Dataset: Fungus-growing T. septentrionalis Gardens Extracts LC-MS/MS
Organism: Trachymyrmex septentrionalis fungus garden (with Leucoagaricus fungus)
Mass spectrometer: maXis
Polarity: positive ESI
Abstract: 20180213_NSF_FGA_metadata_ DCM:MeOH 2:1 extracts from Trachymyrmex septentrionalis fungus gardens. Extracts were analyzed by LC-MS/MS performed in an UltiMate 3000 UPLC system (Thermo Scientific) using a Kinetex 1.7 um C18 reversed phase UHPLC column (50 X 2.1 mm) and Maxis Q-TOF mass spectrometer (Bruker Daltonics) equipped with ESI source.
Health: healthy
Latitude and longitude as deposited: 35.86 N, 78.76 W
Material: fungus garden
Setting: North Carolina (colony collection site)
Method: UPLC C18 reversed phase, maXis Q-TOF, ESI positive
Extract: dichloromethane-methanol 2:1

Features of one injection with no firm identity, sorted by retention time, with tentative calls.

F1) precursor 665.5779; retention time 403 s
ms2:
  665.586: 269  # precursor
  622.018: 622
  370.317: 201
  369.322: 433
  369.302: 503  # C22H41O4+
  353.301: 183
  352.278: 262  # C25H36O+•
  351.301: 648  # C21H39N2O2+
  159.081: 190  # C11H11O+
  115.088: 999  # C5H11N2O+
Interpretation: Tentative composition C40H77N2O5+. This spectrum alone may not be enough to confirm it.
Possible structures for C40H76N2O5 [M+H]+ (probability): CCCCCCCCCCCCCC(CC(=O)NC(CCCN)C(=O)O)OC(=O)CCCCCCCCCC1CC1CCCCCC 0.12 | CCCCCCCCCC=CCCCCCCCC(=O)OC(CCCCCCCC)CCCCCCC(=O)NC(CCCN)C(=O)O 0.10 | something else 0.78

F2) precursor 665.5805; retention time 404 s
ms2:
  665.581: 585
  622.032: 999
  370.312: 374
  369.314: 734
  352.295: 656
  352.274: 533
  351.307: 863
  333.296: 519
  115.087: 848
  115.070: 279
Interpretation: Tentative composition C40H77N2O5+. This spectrum alone may not be enough to confirm it.

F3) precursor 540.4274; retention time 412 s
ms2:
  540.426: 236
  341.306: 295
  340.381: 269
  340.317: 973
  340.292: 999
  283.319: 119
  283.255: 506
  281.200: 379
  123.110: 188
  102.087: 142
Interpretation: Composition C31H58NO6+; not identified further. This scan alone may not settle the call.

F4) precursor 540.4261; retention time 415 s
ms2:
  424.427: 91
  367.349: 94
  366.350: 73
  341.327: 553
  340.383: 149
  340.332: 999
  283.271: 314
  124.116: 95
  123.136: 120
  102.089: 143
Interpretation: Ion C31H58NO6+, likely [M+H]+ of C31H57NO6; structure open. Likely class: Fatty Acyls. This scan alone may not settle the call.
Possible structures for C31H57NO6 [M+H]+ (probability): CCCCCCCCCCCCCCCC(=O)OCCN1C(C)(C)CC(OC(=O)CCC(=O)O)CC1(C)C (in silico) 0.18 | something else 0.82

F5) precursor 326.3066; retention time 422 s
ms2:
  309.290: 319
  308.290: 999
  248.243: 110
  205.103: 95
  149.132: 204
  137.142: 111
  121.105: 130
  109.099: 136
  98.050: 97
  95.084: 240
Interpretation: Tentative composition C20H40NO2+. Much of the strong signal is not assigned to this ion.

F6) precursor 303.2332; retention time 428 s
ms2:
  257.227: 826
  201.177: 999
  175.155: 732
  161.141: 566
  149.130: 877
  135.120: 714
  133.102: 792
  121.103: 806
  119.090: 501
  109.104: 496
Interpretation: Tentative composition C20H31O2+. Much of the strong signal is not assigned to this ion.

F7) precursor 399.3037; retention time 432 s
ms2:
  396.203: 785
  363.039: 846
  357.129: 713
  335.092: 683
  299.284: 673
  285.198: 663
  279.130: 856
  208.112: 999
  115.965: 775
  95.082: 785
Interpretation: Tentative composition C28H40Na+. This ion alone may not settle the call.

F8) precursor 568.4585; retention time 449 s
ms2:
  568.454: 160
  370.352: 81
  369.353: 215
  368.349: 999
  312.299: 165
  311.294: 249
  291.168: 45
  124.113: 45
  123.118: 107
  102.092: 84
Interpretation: Tentative composition C33H62NO6+. This scan alone may not settle the call.

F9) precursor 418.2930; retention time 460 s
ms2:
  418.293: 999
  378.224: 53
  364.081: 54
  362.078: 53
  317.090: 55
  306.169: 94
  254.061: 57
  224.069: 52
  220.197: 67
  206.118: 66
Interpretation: Tentative composition C25H40NO4+. This scan alone may not settle the call.

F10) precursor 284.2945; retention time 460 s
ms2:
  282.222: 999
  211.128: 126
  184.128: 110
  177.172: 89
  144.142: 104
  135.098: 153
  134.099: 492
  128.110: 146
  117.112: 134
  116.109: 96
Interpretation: Unassigned.

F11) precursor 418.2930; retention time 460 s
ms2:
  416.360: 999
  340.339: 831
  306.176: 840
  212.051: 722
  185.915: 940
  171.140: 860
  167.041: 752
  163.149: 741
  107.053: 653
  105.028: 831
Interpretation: Tentative composition C25H40NO4+. This scan alone may not settle the call.

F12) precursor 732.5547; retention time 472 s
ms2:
  593.536: 203
  592.538: 482
  591.550: 999  # C35H76O4P+
  563.506: 139  # C36H67O4+
  313.298: 143
  279.267: 150  # C19H35O+
  239.239: 160
  111.121: 131
  109.102: 212  # C8H13+
  97.102: 113  # C7H13+
Interpretation: Tentative composition C40H79NO8P+.

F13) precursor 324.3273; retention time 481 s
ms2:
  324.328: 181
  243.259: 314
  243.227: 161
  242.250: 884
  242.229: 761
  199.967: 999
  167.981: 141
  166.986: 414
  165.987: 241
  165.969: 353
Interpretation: Composition C21H42NO+; not identified further. This scan alone may not settle the call. Much of the strong signal is not assigned to this ion.

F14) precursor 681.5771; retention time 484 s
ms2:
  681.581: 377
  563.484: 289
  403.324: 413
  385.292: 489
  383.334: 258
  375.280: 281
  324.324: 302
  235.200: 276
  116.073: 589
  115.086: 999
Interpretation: Tentative composition C40H77N2O6+.

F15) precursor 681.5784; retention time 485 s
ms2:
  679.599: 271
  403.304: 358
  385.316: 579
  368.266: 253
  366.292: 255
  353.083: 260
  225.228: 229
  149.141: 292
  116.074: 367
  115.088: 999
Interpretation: Tentative composition C40H77N2O6+. This scan alone may not settle the call.

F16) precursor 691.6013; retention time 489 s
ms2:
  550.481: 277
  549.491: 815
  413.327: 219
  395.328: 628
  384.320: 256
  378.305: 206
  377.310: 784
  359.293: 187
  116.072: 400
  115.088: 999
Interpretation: By mass alone: 116.072 C5H10NO2+, 115.088 C5H11N2O+.

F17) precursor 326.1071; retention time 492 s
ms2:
  251.136: 53
  242.247: 82
  217.158: 48
  201.965: 78
  200.971: 194
  200.204: 57
  199.967: 999  # C7H6NS3+
  166.985: 125  # C7H5NS2+•
  165.974: 209
  95.088: 63
Interpretation: Tentative composition C16H24NS3+.

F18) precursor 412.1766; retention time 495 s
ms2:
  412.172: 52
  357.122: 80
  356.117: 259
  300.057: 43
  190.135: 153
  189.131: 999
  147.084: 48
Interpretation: Losses from the precursor: C4H8 to 356.117. Ranked ion formulas (unconfirmed): C20H30NO6S+ 0.26.

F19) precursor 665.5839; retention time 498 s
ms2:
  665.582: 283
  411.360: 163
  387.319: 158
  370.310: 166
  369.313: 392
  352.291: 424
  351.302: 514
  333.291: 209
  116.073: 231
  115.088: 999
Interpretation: Composition C40H77N2O5+; not identified further.

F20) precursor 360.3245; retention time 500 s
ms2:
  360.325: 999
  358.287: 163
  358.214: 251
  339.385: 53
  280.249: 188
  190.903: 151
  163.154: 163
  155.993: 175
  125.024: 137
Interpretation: Tentative composition C22H43NNaO+. This ion alone may not settle the call.

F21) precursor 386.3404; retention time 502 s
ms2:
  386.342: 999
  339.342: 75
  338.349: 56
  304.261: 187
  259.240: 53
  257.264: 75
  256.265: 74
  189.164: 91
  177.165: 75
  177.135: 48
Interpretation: Tentative composition C26H44NO+.

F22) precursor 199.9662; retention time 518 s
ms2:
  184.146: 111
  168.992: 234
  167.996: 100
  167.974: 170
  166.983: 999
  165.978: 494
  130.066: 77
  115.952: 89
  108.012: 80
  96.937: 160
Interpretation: Composition C7H6NS3+; not identified further. This scan alone may not settle the call. Much of the strong signal is not assigned to this ion.

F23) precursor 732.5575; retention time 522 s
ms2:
  729.484: 95
  593.536: 123
  592.525: 288
  591.531: 999
  564.503: 118
  353.301: 94
  295.219: 77
  279.266: 63
  239.246: 65
  95.087: 150  # C7H11+
Interpretation: Likely the lipid PE 35:1 (C40H78NO8P, [M+H]+). This scan alone may not settle the call.

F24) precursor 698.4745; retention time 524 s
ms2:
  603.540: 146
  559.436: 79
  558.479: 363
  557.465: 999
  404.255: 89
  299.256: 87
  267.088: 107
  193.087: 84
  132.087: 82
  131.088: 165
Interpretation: Composition C38H69NO8P+; not identified further.

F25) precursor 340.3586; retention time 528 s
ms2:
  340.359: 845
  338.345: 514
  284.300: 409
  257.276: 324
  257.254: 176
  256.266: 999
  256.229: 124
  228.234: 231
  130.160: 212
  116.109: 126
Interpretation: Composition C22H46NO+; not identified further. This scan alone may not settle the call. Much of the strong signal is not assigned to this ion.

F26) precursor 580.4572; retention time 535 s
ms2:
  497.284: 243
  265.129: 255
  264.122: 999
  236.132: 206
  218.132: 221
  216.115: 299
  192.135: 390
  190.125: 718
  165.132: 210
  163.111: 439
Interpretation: Tentative composition C34H62NO6+. This ion alone may not settle the call. Much of the strong signal is not assigned to this ion.

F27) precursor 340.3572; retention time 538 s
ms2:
  340.358: 999  # precursor
  338.332: 104
  258.271: 61
  257.269: 274
  256.262: 870  # C16H34NO+ (C6H12 lost)
  200.211: 62
  186.181: 60
  139.124: 62
  111.121: 52
  102.095: 134
Interpretation: Tentative composition C22H46NO+. This scan alone may not settle the call.
Possible structures for C22H45NO [M+H]+ (probability): N-hexylhexadecanamide, CCCCCCCCCCCCCCCC(=O)NCCCCCC 0.31 | something else 0.69

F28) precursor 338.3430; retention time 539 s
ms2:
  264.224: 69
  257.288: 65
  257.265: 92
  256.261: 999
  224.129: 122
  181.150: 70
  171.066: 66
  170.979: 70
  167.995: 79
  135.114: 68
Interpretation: Tentative composition C22H44NO+. This scan alone may not settle the call.

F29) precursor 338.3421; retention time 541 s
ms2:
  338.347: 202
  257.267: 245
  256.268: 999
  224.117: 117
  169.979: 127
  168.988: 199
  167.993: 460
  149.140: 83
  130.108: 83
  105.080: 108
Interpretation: Composition C22H44NO+; not identified further. This scan alone may not settle the call. Much of the strong signal is not assigned to this ion.

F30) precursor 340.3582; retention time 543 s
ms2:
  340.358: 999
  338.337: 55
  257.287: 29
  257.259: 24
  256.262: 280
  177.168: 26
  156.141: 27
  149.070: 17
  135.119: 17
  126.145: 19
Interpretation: Tentative composition C22H46NO+.

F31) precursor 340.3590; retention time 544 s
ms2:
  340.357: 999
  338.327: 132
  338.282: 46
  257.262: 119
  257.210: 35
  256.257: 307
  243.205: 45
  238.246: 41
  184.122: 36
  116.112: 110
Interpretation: Composition C22H46NO+; not identified further. This scan alone may not settle the call.

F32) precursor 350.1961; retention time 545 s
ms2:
  348.219: 49
  274.263: 47
  270.278: 47
  207.086: 63
  170.001: 109
  169.002: 116  # C7H7NS2+•
  168.918: 52
  168.091: 60
  167.994: 999  # C7H6NS2+
  135.015: 85
Interpretation: Tentative composition C20H32NS2+. This scan alone may not settle the call.
Possible structures for C20H31NS2 [M+H]+ (probability): 2-(2-pentyloctylsulfanyl)-1,3-benzothiazole, CCCCCCC(CCCCC)CSc1nc2ccccc2s1 0.17 | something else 0.83

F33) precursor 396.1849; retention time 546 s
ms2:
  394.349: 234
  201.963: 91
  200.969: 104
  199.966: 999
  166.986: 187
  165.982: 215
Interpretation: Tentative composition C21H34NS3+. This scan alone may not settle the call. Much of the strong signal is not assigned to this ion.

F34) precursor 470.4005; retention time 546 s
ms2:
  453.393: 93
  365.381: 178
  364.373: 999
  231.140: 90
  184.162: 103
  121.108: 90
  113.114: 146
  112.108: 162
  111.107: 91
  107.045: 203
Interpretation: Ranked ion formulas (unconfirmed): C31H52NO2+ 0.21.
